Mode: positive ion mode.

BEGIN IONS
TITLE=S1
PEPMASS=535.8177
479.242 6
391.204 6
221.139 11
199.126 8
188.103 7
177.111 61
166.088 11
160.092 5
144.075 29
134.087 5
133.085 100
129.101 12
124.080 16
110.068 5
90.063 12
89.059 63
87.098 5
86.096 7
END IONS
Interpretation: Small ions: 144.075 C5H10N3O2+, 133.085 C6H13O3+, 129.101 C6H13N2O+, 89.059 C4H9O2+, 86.096 C5H12N+. Possible markers: 133.085 (polyethylene glycol unit), 89.059 (polyethylene glycol unit). No confident formula. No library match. It comes off at 4.0 min.

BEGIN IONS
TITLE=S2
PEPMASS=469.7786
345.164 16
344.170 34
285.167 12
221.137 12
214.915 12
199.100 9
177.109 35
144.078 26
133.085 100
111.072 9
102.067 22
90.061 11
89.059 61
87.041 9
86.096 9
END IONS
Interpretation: Small ions: 133.085 C6H13O3+, 89.059 C4H9O2+, 86.096 C5H12N+. Possible markers: 133.085 (polyethylene glycol unit), 89.059 (polyethylene glycol unit). No confident formula. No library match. It comes off at 3.8 min.

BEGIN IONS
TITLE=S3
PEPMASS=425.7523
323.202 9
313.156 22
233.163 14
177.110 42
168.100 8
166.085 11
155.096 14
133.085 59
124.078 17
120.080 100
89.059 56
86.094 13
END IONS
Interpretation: Small ions: 133.085 C6H13O3+, 120.080 C8H10N+, 89.059 C4H9O2+. Possible markers: 133.085 (polyethylene glycol unit), 120.080 (phenylalanine immonium), 89.059 (polyethylene glycol unit). No confident formula. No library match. It comes off at 3.7 min.

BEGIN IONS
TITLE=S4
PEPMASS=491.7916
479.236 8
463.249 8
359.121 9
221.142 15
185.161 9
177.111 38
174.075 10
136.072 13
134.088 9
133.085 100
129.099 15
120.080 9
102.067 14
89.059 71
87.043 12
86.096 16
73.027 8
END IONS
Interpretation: Small ions: 120.080 C8H10N+, 89.059 C4H9O2+, 87.043 C4H7O2+, 86.096 C5H12N+. Possible markers: 89.059 (polyethylene glycol unit), 86.096 (leucine or isoleucine immonium). No confident formula. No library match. It comes off at 3.9 min.

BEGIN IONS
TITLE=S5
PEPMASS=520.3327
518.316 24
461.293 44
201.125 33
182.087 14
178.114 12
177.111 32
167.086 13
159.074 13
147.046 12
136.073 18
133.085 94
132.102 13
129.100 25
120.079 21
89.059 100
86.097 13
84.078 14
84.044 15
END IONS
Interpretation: Likely undecaethylene glycol, OCCOCCOCCOCCOCCOCCOCCOCCOCCOCCOCCO (C22H46O12, [M+NH4]+). It comes off at 3.2 min.
Structure candidates for C22H46O12 [M+NH4]+, most likely first: undecaethylene glycol, OCCOCCOCCOCCOCCOCCOCCOCCOCCOCCOCCO, p=0.85; CCOC(O)COCCOCCOCCOCCOCCOCCOCCOCCOCCO, p=0.06; other, p=0.09
Assigned peaks: m/z 201.125 C14H17O+; m/z 177.111 C8H17O4+ (piece *CCOCCOCCOCCO); m/z 133.085 C6H13O3+ (piece *CCOCCOCCO); m/z 89.059 C4H9O2+ (piece *CCOCCO)

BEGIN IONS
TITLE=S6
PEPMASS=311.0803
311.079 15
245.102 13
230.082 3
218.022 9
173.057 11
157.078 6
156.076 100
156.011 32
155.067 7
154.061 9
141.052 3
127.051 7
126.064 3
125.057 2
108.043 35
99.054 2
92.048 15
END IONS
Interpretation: Likely Sulfadimethoxine, COc1cc(NS(=O)(=O)c2ccc(N)cc2)nc(OC)n1 (C12H14N4O4S, [M+H]+). It comes off at 3.8 min.
Structure candidates for C12H14N4O4S [M+H]+, most likely first: Sulfadimethoxine, COc1cc(NS(=O)(=O)c2ccc(N)cc2)nc(OC)n1, p=0.79; sulphamoprine, COc1cc(OC)nc(NS(=O)(=O)c2ccc(N)cc2)n1, p=0.09; Sulfadoxine, COc1ncnc(NS(=O)(=O)c2ccc(N)cc2)c1OC, p=0.05; other, p=0.07
Assigned peaks: m/z 311.079 C12H15N4O4S+ precursor; m/z 245.102 C12H13N4O2+ loss of H2O2S; m/z 218.022 C6H8N3O4S+ (piece *S(=O)(=O)Nc1cc(OC)nc(OC)n1); m/z 173.057 C9H7N3O+•; m/z 156.076 C6H10N3O2+ (piece *Nc1cc(OC)nc(OC)n1); m/z 156.011 C6H6NO2S+ (piece *S(=O)(=O)c1ccc(N)cc1); m/z 154.061 C6H8N3O2+ (piece *Nc1cc(OC)nc(OC)n1); m/z 108.043 C6H6NO+; m/z 92.048 C6H6N+ (piece *c1ccc(N)cc1)

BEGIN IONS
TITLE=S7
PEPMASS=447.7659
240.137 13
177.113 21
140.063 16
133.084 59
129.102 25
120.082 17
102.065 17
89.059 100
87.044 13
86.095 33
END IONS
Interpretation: Small ions: 129.102 C6H13N2O+, 102.065 C3H8N3O+, 89.059 C4H9O2+, 87.044 C4H7O2+. Possible markers: 89.059 (polyethylene glycol unit). No confident formula. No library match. It comes off at 3.8 min.

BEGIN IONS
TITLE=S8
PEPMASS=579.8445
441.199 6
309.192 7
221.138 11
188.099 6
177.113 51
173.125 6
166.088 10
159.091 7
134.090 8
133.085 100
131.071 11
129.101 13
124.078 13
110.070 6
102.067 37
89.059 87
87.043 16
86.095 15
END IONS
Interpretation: Small ions: 159.091 C10H11N2+, 133.085 C6H13O3+, 110.070 C5H8N3+, 89.059 C4H9O2+, 87.043 C4H7O2+, 86.095 C5H12N+. Possible markers: 133.085 (polyethylene glycol unit), 89.059 (polyethylene glycol unit), 86.095 (leucine or isoleucine immonium). No confident formula. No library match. It comes off at 4.1 min.

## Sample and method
Organism: Homo sapiens
Mass spectrometer: maXis
Preparation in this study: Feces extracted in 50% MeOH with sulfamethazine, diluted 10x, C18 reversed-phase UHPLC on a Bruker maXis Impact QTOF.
Sample metadata: extract: 50% methanol; material: feces; clinical group: HIV infection with opioid and methamphetamine addiction; treatment: no buffer; method: C18 RP-UHPLC, Bruker maXis Impact
Title: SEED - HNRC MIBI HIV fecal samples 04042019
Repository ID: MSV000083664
